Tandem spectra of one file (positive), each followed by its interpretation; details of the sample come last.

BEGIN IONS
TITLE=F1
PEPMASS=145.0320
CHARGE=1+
55.0184 15 C3H3O+ (loss of C3H6OS)
55.0547 2
57.0340 2
65.0390 4
71.0495 3
73.0109 100 C3H5S+ (loss of C3H4O2)
74.0142 4
81.0336 3
84.0445 18
84.0809 7
85.0107 2
85.0285 9 C4H5O2+ (loss of C2H4S)
86.0601 8
98.0601 13
99.0263 13 C5H7S+ (loss of CH2O2)
99.0441 14 C5H7O2+ (loss of CH2S)
100.1121 7
103.0213 3
122.0195 3
127.0392 3
128.0708 2
130.0502 18
130.0865 2
145.0320 4 C6H9O2S+ precursor
END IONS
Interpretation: Best ion formula, uncertain: C6H9O2S+. The call may need more than this one scan. RT = 26 s

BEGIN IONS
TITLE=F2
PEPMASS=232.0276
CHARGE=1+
62.9822 4
68.0930 3
79.1005 3
91.8889 3
102.0551 4 C4H8NO2+
110.0603 14 C6H8NO+
115.8523 3
128.9027 3
134.9616 3
149.9409 3
152.0708 100 C8H10NO2+ (loss of SO3)
153.0742 7
161.9283 3
164.9208 11
181.8307 3
185.0967 7
232.0278 14 C8H10NO5S+ precursor
END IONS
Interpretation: [M+H]+ of C8H9NO5S; best candidate, uncertain: Paracetamol sulfate, CC(=O)Nc1ccc(OS(=O)(=O)O)cc1. This ion alone may not settle the call. RT = 113 s

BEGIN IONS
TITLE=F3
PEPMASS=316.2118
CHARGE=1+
70.0257 3
81.0700 7 C6H9+
91.8891 5
102.0915 100 C5H12NO+
103.0947 5
105.9861 4
118.8532 4
123.1169 20 C9H15+
128.1075 4 C7H14NO+
144.8240 4
164.9209 21
212.1074 8
218.0646 4
240.1021 9
299.1417 5
316.2122 42 C16H30NO5+ precursor
END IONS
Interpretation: Ion C16H30NO5+, likely [M+H]+ of C16H29NO5; structure open. This scan alone may not settle the call. RT = 124 s

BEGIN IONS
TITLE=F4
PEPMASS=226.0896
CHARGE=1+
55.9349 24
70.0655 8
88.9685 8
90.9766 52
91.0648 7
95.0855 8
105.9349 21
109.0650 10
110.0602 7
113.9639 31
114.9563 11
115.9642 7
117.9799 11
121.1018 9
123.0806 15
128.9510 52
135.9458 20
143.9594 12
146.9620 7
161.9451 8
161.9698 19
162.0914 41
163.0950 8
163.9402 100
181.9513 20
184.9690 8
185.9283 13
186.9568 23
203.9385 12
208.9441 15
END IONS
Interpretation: Ion formula C11H16NO2S+; adduct and structure open. This scan alone may not settle the call. Some main peaks are unassigned, so the spectrum may be mixed. RT = 130 s

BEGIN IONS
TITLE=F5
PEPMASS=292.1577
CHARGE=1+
55.0547 5 C4H7+
60.0812 12 C3H10N+
61.9532 4
75.0265 71 C3H7S+
85.0285 33 C4H5O2+
97.0649 5 C6H9O+
103.0576 71 C5H11S+
109.8925 5
128.0823 5
131.0529 20 C6H11OS+
144.1024 7 C7H14NO2+
149.0634 6 C6H13O2S+
175.0344 9
225.8135 6
233.0845 19 C10H17O4S+ (loss of C3H9N)
268.7677 7
271.0735 6
292.1575 100 C13H26NO4S+ precursor
END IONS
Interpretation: Best ion formula, uncertain: C13H26NO4S+. RT = 142 s

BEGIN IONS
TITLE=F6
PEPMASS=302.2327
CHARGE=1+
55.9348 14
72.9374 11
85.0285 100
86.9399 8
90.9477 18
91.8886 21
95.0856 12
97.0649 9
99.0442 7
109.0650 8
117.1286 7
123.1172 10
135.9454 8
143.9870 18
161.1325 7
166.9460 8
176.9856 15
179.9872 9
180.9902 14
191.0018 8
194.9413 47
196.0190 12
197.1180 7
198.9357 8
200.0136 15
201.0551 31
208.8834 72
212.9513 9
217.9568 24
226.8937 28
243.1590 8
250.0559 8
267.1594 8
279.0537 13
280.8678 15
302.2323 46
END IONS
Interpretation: Best ion formula, uncertain: C16H32NO4+. Some main peaks are unassigned, so the spectrum may be mixed. RT = 221 s

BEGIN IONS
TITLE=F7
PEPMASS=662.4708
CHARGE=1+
57.0340 4 C3H5O+
59.0496 65 C3H7O+
72.0809 4
72.0965 3
73.0286 5 C3H5O2+
73.0651 6 C4H9O+
80.9599 3
87.0441 14 C4H7O2+
89.0598 100 C4H9O2+
90.0630 3
101.0599 17 C5H9O2+
103.0753 32 C5H11O2+
117.0548 13 C5H9O3+
120.0811 5
131.0706 5 C6H11O3+
133.0863 34 C6H13O3+
147.1019 23 C7H15O3+
161.1171 6 C8H17O3+
170.9108 4
175.1332 4
191.1282 10 C9H19O4+
209.7568 4
283.9678 4
331.6979 3
440.8264 4
499.6012 4
524.2580 3
543.8599 4
602.8871 4
END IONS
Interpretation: Best ion formula, uncertain: C31H68NO13+. Likely class: Organooxygen compounds. RT = 226 s.
Possible structures for C31H64O13 [M+NH4]+ (probability): CCCCCCOCCOCCOCCOCCOCCOCCOCCOCCOCCOCCOCCOCCOC (0.49); none of these (0.51)

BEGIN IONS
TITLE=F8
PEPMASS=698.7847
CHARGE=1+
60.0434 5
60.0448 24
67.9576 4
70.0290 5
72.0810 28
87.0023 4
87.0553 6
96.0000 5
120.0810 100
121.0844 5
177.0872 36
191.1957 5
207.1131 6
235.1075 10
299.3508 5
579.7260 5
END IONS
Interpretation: Small ions: 120.0810 C8H10N+, 87.0553 C3H7N2O+, 72.0810 C4H10N+, 60.0448 C2H6NO+. Often a marker: 120.0810 (phenylalanine immonium); isomers are possible. No formula scored well. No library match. RT = 234 s

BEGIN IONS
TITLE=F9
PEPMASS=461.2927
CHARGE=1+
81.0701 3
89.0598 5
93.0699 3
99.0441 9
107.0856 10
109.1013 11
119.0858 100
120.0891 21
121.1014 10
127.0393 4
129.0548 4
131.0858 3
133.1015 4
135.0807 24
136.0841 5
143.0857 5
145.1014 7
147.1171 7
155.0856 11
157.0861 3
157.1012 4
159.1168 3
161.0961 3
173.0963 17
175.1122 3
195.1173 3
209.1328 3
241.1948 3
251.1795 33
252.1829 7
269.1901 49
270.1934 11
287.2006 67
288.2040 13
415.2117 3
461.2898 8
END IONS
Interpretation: Small ions: 155.0856 C12H11+, 147.1171 C11H15+, 145.1014 C11H13+, 135.0807 C9H11O+, 121.1014 C9H13+, 119.0858 C9H11+, 109.1013 C8H13+, 107.0856 C8H11+, 99.0441 C5H7O2+, 89.0598 C4H9O2+. Candidate ion formulas, none certain: C27H42ClN2O2+, score 0.12; C28H37N4O2+, score 0.09. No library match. RT = 285 s

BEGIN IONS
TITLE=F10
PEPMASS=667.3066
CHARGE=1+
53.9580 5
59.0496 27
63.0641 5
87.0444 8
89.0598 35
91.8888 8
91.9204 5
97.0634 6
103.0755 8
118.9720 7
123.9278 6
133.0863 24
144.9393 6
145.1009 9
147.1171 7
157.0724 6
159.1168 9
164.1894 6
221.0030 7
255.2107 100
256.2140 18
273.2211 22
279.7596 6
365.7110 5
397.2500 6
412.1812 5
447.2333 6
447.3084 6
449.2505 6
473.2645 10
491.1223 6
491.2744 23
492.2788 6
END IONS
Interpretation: Losses from the precursor: C6H8O6 to 491.2744. Small ions: 159.1168 C12H15+, 147.1171 C11H15+, 145.1009 C11H13+, 133.0863 C6H13O3+, 103.0755 C5H11O2+, 89.0598 C4H9O2+, 87.0444 C4H7O2+, 59.0496 C3H7O+. Often a marker: 133.0863 (polyethylene glycol unit), 89.0598 (polyethylene glycol unit); isomers are possible. No formula scored well. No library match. RT = 288 s

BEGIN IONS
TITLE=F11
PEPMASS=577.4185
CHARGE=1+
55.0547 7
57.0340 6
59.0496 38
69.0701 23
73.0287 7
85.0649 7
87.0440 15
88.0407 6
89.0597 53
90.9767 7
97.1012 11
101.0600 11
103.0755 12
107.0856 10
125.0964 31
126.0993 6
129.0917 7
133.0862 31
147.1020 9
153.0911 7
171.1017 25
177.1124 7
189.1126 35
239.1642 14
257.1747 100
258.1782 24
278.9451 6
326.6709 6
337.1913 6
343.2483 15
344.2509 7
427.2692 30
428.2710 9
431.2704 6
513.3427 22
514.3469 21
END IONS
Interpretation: Small ions: 171.1017 C9H15O3+, 153.0911 C9H13O2+, 147.1020 C7H15O3+, 133.0862 C6H13O3+, 125.0964 C8H13O+, 107.0856 C8H11+, 103.0755 C5H11O2+, 101.0600 C5H9O2+, 97.1012 C7H13+, 89.0597 C4H9O2+, 87.0440 C4H7O2+, 85.0649 C5H9O+, 73.0287 C3H5O2+, 69.0701 C5H9+, 59.0496 C3H7O+, 57.0340 C3H5O+, 55.0547 C4H7+. Often a marker: 133.0862 (polyethylene glycol unit), 89.0597 (polyethylene glycol unit); isomers are possible. No formula scored well. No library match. RT = 328 s

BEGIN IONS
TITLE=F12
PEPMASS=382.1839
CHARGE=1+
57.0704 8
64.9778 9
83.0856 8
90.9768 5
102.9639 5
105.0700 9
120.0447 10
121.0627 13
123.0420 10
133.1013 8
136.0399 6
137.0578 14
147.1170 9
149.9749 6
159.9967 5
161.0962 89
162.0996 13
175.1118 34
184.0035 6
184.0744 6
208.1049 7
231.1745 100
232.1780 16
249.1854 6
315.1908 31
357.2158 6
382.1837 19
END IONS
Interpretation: Small ions: 147.1170 C11H15+, 133.1013 C10H13+, 105.0700 C8H9+, 83.0856 C6H11+, 57.0704 C4H9+. Candidate ion formulas, none certain: C17H29NNaO7+, score 0.09. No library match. RT = 351 s

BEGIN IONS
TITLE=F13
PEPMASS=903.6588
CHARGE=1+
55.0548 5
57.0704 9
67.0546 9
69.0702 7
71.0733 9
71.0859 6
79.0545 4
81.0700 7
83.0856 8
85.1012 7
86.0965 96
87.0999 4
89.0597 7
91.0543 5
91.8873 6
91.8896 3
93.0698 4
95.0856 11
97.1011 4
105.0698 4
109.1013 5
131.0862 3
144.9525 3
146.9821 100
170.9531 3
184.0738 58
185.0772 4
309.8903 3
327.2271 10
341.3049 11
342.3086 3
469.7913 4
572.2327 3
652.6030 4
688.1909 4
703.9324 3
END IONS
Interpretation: Small ions: 95.0856 C7H11+, 91.0543 C7H7+, 89.0597 C4H9O2+, 86.0965 C5H12N+, 85.1012 C6H13+, 83.0856 C6H11+, 81.0700 C6H9+, 71.0859 C5H11+, 69.0702 C5H9+, 67.0546 C5H7+, 57.0704 C4H9+. No formula scored well. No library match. RT = 417 s

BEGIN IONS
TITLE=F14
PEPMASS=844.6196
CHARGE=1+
55.0547 14 C4H7+
56.9093 3
57.0340 10 C3H5O+
57.0704 23 C4H9+
59.0496 8 C3H7O+
67.0546 4 C5H7+
69.0338 5 C4H5O+
69.0702 20 C5H9+
69.0717 3
70.8853 3
71.0733 7
71.0858 22 C5H11+
73.0287 3
81.0701 10 C6H9+
83.0857 15 C6H11+
85.1013 9 C6H13+
86.0965 86 C5H12N+
89.0597 17
95.0856 12 C7H11+
97.1014 15 C7H13+
109.1013 4 C8H13+
111.1172 3
121.1013 5 C9H13+
131.1019 4
133.0863 3
138.9175 3
146.9820 100 C2H5NaO4P+
177.8143 3
184.0737 44
191.1276 4
279.9015 3
372.1638 3
424.8600 3
513.1265 3
623.2529 4
626.7361 4
END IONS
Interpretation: Likely the lipid PC O-40:5 (C48H88NO7P, [M+Na]+). This ion alone may not settle the call. RT = 418 s

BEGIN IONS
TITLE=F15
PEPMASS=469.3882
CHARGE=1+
55.0548 13 C4H7+
57.0704 29 C4H9+
67.0546 23 C5H7+
69.0703 38 C5H9+
71.0859 23 C5H11+
81.0701 44 C6H9+
83.0857 39 C6H11+
85.0286 51 C4H5O2+
85.1013 15 C6H13+
93.0699 17 C7H9+
95.0855 52 C7H11+
97.1013 36 C7H13+
105.0699 12 C8H9+
107.0858 22 C8H11+
109.1014 46 C8H13+
111.1170 18 C8H15+
119.0859 23 C9H11+
121.1014 16 C9H13+
123.1171 19 C9H15+
133.1016 33 C10H13+
135.1172 24 C10H15+
137.1330 13 C10H17+
147.1171 20 C11H15+
149.1326 13 C11H17+
159.1170 10 C12H15+
161.1325 12 C12H17+
163.1482 14 C12H19+
165.1282 10 C11H17O+
167.1431 10 C11H19O+
175.1486 12 C13H19+
291.2325 10
397.3467 17 C28H45O+ (loss of H8O4)
415.3571 100 C28H47O2+ (loss of 3 H2O)
416.3611 30
433.3681 56 C28H49O3+ (loss of 2 H2O)
434.3709 16
END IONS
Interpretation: Best ion formula, uncertain: C28H53O5+. This scan alone may not settle the call. RT = 418 s

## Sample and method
Organism or sample type: Homo sapiens
MS platform: Q Exactive
Study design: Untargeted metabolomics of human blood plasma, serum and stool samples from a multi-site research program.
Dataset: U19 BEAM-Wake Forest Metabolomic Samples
Keywords: Serum, Plasma, Fecal
